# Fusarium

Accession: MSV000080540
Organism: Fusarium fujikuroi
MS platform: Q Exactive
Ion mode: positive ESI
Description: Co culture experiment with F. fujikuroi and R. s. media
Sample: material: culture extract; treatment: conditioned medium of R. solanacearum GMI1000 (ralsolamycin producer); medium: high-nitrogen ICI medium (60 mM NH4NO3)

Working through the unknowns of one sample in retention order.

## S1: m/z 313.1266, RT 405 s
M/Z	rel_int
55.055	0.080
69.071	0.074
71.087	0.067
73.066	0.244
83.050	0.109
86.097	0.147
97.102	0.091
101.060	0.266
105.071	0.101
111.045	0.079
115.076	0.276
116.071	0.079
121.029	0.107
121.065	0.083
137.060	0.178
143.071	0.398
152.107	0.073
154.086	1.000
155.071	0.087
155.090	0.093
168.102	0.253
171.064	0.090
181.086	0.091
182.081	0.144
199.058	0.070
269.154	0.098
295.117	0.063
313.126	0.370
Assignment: Small ions: 155.071 C8H11O3+, 121.065 C8H9O+, 116.071 C5H10NO2+, 115.076 C6H11O2+, 111.045 C6H7O2+, 105.071 C8H9+, 101.060 C5H9O2+, 97.102 C7H13+, 86.097 C5H12N+, 83.050 C5H7O+.

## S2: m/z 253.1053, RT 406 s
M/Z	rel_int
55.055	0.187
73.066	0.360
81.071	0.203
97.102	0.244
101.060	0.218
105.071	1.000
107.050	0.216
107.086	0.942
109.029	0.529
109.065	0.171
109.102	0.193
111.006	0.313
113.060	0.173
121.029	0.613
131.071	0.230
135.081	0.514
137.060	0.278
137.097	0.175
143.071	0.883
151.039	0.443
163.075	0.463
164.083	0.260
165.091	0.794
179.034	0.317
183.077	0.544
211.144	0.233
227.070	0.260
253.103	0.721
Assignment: Small ions: 137.097 C9H13O+, 131.071 C6H11O3+, 113.060 C6H9O2+, 109.102 C8H13+, 109.065 C7H9O+, 107.086 C8H11+, 101.060 C5H9O2+, 97.102 C7H13+, 81.071 C6H9+.

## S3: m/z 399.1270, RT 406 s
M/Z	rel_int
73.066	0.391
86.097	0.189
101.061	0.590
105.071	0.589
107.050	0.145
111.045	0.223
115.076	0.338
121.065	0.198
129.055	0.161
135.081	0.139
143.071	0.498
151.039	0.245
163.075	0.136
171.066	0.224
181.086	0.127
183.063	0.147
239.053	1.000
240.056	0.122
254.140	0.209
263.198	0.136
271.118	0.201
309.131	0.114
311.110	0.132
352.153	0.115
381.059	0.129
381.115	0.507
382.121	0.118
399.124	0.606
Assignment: Candidate ion formulas, none certain: C12H24N4O9P+ 0.48; C17H20N4NaO6+ 0.24. Small ions: 135.081 C9H11O+, 129.055 C6H9O3+, 121.065 C8H9O+, 115.076 C6H11O2+, 111.045 C6H7O2+, 107.050 C7H7O+, 105.071 C8H9+, 101.061 C5H9O2+, 86.097 C5H12N+.

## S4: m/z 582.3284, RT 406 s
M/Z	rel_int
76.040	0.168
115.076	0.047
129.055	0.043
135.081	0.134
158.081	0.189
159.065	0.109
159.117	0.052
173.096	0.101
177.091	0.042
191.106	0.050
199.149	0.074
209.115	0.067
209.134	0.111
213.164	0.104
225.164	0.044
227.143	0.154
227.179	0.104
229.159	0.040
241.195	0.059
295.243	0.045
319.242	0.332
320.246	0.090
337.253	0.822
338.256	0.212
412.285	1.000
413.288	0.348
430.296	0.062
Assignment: Small ions: 159.117 C12H15+, 158.081 C7H12NO3+, 135.081 C9H11O+.

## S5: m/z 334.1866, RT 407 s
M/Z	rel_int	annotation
69.071	0.158	C5H9+
71.050	0.114	C4H7O+
73.066	0.343	C4H9O+
83.050	0.043	C5H7O+
83.086	0.085	C6H11+
97.102	0.067	C7H13+
99.045	0.089	C5H7O2+
101.060	0.753	C5H9O2+
111.045	0.223	C6H7O2+
115.076	1.000	C6H11O2+
117.055	0.046	C5H9O3+
120.081	0.059
121.065	0.055	C8H9O+
127.112	0.098	C8H15O+
129.055	0.796	C6H9O3+
129.091	0.174	C7H13O2+
130.058	0.054
139.076	0.081	C8H11O2+
143.071	0.439
157.086	0.179	C8H13O3+
159.065	0.042	C7H11O4+
171.066	0.049	C8H11O4+
171.102	0.658	C9H15O3+
172.105	0.075
185.117	0.075	C10H17O3+
199.097	0.276	C10H15O4+
217.107	0.051
287.202	0.070
Assignment: Ion formula probably C15H28NO7+. The call may need more than this one scan. Estimated probability 0.56.

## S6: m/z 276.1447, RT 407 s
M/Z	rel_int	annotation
55.055	0.074	C4H7+
57.071	0.059
69.071	0.092	C5H9+
71.050	0.086	C4H7O+
73.066	0.300	C4H9O+
86.097	0.075
97.066	0.104	C6H9O+
101.024	0.083	C4H5O3+
101.060	0.395	C5H9O2+
105.071	0.104	C8H9+
111.044	0.053	C6H7O2+
113.060	0.139	C6H9O2+
115.076	0.290	C6H11O2+
120.081	0.276
121.102	0.056	C9H13+
129.055	0.252	C6H9O3+
130.050	0.108
131.071	0.086	C6H11O3+
143.071	1.000
144.045	0.049
144.065	0.081
148.061	0.113
148.075	0.074
166.086	0.066	C9H12NO2+
171.102	0.151	C9H15O3+
176.107	0.094	C11H14NO+
230.081	0.081
230.117	0.062
Assignment: Ion formula probably C12H22NO6+. Estimated probability 0.52.

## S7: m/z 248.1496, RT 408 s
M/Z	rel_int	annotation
55.055	0.126	C4H7+
69.071	0.186	C5H9+
71.050	0.083	C4H7O+
71.087	0.080	C5H11+
73.066	0.154	C4H9O+
81.071	0.076	C6H9+
83.050	0.087	C5H7O+
83.086	0.135	C6H11+
89.061	0.094	C4H9O2+
97.102	0.742	C7H13+
101.061	0.118	C5H9O2+
105.034	0.096	C7H5O+
107.050	0.167	C7H7O+
107.086	0.075	C8H11+
113.060	0.081	C6H9O2+
115.076	0.134	C6H11O2+
120.066	0.141
125.097	1.000	C8H13O+
126.100	0.113
129.055	0.091	C6H9O3+
143.071	0.536
143.107	0.998	C8H15O2+
144.110	0.105
167.107	0.076	C10H15O2+
179.034	0.073
213.113	0.090	C11H17O4+
231.123	0.709	C11H19O5+
232.126	0.096
Assignment: C11H22NO5+; most likely C11H18O5 as [M+NH4]+. No structure assigned. Estimated probability 0.76.

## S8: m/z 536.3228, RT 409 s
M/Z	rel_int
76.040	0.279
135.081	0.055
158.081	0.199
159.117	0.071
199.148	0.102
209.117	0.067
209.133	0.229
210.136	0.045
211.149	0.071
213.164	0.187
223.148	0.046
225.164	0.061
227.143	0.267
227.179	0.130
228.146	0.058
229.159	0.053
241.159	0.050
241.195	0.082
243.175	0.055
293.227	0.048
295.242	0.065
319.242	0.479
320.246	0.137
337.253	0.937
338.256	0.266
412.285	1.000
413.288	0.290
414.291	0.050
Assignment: Small ions: 159.117 C12H15+, 135.081 C9H11O+.

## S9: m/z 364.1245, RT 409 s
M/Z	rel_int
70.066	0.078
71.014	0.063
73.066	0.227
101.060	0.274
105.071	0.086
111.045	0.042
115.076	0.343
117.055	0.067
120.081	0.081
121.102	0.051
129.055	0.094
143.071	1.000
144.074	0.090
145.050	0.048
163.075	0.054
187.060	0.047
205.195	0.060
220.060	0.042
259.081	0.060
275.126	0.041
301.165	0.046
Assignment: Candidate ion formulas, none certain: C14H22NO10+ 0.20. Small ions: 129.055 C6H9O3+, 121.102 C9H13+, 120.081 C8H10N+, 117.055 C5H9O3+, 115.076 C6H11O2+, 105.071 C8H9+, 101.060 C5H9O2+.

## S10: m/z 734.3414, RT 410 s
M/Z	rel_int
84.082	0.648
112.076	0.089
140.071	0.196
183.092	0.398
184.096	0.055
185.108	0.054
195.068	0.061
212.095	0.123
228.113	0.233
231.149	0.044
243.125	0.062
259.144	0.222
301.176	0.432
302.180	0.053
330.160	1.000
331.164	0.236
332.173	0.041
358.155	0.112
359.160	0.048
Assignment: Small ions: 140.071 C7H10NO2+, 112.076 C6H10NO+, 84.082 C5H10N+.

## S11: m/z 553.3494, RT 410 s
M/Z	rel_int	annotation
76.040	0.096	C2H6NO2+
89.043	0.067
129.055	0.344	C6H9O3+
135.081	0.145	C9H11O+
158.081	0.085	C7H12NO3+
173.096	0.042	C12H13O+
209.134	0.072	C16H17+
213.164	0.062	C16H21+
227.083	0.235
227.143	0.096	C16H19O+
227.179	0.046	C17H23+
229.081	0.052
319.242	0.218
320.246	0.052
337.253	0.565
338.256	0.151
412.285	1.000	C26H38NO3+
413.288	0.306
414.291	0.049
430.296	0.097	C26H40NO4+
Assignment: Ion formula probably C29H49N2O8+. Estimated probability 0.56.

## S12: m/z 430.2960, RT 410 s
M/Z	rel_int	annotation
76.040	0.408	C2H6NO2+
101.061	0.166	C5H9O2+
105.071	0.177	C8H9+
107.086	0.121	C8H11+
115.076	0.198	C6H11O2+
135.081	0.604	C9H11O+
143.071	0.226
158.081	0.452	C7H12NO3+
159.117	0.148	C12H15+
173.096	0.372	C12H13O+
185.132	0.121	C14H17+
199.149	0.175	C15H19+
209.117	0.235
209.133	0.249	C16H17+
213.128	0.247	C15H17O+
213.164	0.206	C16H21+
225.164	0.121	C17H21+
227.143	0.254	C16H19O+
227.179	0.129	C17H23+
241.123	0.986	C16H17O2+
241.195	0.125	C18H25+
255.102	0.177
319.242	0.591	C24H31+
320.245	0.163
337.253	1.000	C24H33O+
338.256	0.317
412.285	0.997	C26H38NO3+
413.288	0.303
Assignment: [M+H-2H2O]+ of C26H43NO6; a weak lead is glycocholic acid, CC(CCC(=O)NCC(=O)O)C1CCC2C3C(O)CC4CC(O)CCC4(C)C3CC(O)C12C or something close to it. Estimated probability 0.69.
Candidates for C26H43NO6 [M+H-2H2O]+, with the chance of each: 0.13 glycocholic acid, CC(CCC(=O)NCC(=O)O)C1CCC2C3C(O)CC4CC(O)CCC4(C)C3CC(O)C12C; 0.04 CC(CCC(=O)NCC(=O)O)C1CCC2C3(O)CCC4CC(O)CCC4(C)C3CC(O)C12C; 0.83 not listed

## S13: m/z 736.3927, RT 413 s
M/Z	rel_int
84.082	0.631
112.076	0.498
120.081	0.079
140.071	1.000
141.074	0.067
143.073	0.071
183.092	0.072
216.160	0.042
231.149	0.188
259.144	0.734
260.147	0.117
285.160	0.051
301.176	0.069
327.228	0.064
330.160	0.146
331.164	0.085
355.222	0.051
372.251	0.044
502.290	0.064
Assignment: Small ions: 140.071 C7H10NO2+, 120.081 C8H10N+, 112.076 C6H10NO+, 84.082 C5H10N+.

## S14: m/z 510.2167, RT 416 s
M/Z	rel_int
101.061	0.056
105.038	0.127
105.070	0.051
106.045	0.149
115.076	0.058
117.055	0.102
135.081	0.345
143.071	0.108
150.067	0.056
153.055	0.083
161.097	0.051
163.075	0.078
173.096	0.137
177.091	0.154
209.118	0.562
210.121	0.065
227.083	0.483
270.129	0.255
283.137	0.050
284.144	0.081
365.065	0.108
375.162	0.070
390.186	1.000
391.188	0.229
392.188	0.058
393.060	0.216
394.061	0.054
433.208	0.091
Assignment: Small ions: 135.081 C9H11O+, 117.055 C5H9O3+, 115.076 C6H11O2+, 105.070 C8H9+, 101.061 C5H9O2+.

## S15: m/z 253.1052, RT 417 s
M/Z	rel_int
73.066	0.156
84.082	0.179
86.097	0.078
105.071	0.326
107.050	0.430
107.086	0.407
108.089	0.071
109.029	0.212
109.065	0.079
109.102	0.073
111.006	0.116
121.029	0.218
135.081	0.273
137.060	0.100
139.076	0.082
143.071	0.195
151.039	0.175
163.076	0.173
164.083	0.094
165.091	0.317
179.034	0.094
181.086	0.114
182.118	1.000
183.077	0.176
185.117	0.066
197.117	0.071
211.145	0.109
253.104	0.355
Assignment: Small ions: 109.102 C8H13+, 109.065 C7H9O+, 107.086 C8H11+, 86.097 C5H12N+, 84.082 C5H10N+.

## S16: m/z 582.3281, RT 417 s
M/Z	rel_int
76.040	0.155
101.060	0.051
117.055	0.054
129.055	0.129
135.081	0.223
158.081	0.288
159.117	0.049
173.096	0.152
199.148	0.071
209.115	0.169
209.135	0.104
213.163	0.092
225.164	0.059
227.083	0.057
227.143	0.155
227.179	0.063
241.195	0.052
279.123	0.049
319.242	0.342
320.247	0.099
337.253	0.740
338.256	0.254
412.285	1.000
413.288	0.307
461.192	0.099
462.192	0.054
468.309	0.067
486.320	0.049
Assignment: Small ions: 135.081 C9H11O+, 129.055 C6H9O3+, 117.055 C5H9O3+, 101.060 C5H9O2+, 76.040 C2H6NO2+.

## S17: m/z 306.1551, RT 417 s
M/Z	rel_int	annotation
69.071	0.091	C5H9+
71.087	0.053	C5H11+
73.066	0.326	C4H9O+
86.097	0.098
97.102	0.259	C7H13+
101.024	0.068	C4H5O3+
101.060	0.317	C5H9O2+
105.071	0.301	C8H9+
107.050	0.098	C7H7O+
115.076	0.387	C6H11O2+
117.055	0.053	C5H9O3+
129.055	0.296	C6H9O3+
129.091	0.068	C7H13O2+
143.071	1.000
144.074	0.082
146.027	0.070
147.006	0.082
155.070	0.054	C8H11O3+
157.086	0.052	C8H13O3+
165.016	0.118
171.102	0.094	C9H15O3+
173.082	0.058	C8H13O4+
207.027	0.085
219.066	0.071
219.175	0.064
234.092	0.110
245.100	0.094
262.086	0.060
Assignment: Ion formula probably C13H24NO7+. Estimated probability 0.67.

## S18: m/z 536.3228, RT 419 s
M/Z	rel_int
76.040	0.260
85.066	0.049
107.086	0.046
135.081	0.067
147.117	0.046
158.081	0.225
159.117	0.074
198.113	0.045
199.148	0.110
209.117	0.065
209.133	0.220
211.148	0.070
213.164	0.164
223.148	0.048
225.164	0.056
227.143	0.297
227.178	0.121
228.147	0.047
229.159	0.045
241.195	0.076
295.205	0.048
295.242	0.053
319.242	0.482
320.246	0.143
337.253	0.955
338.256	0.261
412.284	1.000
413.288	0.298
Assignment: Small ions: 159.117 C12H15+, 135.081 C9H11O+, 76.040 C2H6NO2+.

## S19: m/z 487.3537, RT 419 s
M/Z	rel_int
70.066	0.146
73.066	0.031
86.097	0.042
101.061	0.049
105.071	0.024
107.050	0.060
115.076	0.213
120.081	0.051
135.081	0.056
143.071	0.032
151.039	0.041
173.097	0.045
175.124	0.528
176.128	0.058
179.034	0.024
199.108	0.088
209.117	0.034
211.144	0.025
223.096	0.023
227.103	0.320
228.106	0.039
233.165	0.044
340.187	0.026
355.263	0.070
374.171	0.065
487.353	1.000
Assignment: Candidate ion formulas, none certain: C29H47N2O4+ 0.11. Small ions: 135.081 C9H11O+, 120.081 C8H10N+, 115.076 C6H11O2+, 107.050 C7H7O+, 101.061 C5H9O2+, 86.097 C5H12N+.
